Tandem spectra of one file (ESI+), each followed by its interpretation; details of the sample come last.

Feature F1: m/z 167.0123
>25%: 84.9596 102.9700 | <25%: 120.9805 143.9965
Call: Reads as inorganic or metal-containing ion. Retention 48 s.

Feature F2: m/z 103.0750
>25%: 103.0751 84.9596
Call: Best ion formula, uncertain: C5H11O2+. May be an in-source fragment. Retention 49 s.

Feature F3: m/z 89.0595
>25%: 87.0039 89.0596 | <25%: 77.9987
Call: Best ion formula, uncertain: C4H9O2+. A better scan would help confirm this. Retention 49 s.

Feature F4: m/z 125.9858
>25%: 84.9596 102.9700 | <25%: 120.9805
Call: Likely calcium adduct ion: CaC3H4NO2+. Retention 50 s.

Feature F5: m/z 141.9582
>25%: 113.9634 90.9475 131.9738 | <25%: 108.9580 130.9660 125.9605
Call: Reads as inorganic or metal-containing ion. Retention 50 s.

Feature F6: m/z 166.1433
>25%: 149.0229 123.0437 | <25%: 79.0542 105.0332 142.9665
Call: Best ion formula, uncertain: C7H20NO3+. A better scan would help confirm this. Some main peaks are unassigned, so the spectrum may be mixed. Retention 50 s.

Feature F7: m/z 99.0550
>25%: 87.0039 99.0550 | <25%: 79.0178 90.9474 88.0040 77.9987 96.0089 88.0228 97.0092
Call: Composition C4H7N2O+; not identified further. A better scan would help confirm this. Retention 51 s.

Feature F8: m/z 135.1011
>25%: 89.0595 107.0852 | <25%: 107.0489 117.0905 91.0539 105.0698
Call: Precursor loses C2H6O to 89.0595. Low-mass fragments fit 89.0595 C4H9O2+. Commonly read as 89.0595 (polyethylene glycol unit), though other structures fit. No confident formula. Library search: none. Retention 53 s.

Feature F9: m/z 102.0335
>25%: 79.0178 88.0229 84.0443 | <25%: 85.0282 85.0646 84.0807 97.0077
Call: No confident formula. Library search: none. Retention 53 s.

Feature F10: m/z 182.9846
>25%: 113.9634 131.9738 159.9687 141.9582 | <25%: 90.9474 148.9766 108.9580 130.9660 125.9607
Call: Likely iron adduct ion: FeC5H7N2O2+. Retention 54 s.

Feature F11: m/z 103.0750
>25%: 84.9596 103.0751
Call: Best ion formula, uncertain: C5H11O2+. May be an in-source fragment. Some main peaks are unassigned, so the spectrum may be mixed. Retention 55 s.

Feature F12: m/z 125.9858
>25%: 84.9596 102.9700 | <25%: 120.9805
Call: Likely calcium adduct ion: CaC3H4NO2+. Retention 56 s.

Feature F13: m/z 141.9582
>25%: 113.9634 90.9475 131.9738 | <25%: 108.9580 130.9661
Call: Reads as inorganic or metal-containing ion. Retention 56 s.

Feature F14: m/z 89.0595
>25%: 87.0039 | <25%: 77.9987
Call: Composition C4H9O2+; not identified further. A better scan would help confirm this. Retention 56 s.

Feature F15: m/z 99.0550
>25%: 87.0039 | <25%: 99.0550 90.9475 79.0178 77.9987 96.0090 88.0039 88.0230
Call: Composition C4H7N2O+; not identified further. A better scan would help confirm this. Retention 57 s.

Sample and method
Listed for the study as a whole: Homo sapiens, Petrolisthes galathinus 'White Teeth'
Instrument: Q Exactive
Extract: methanol-water (1:1)
Method: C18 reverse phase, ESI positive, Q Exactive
Study: phase2 1000 teeth
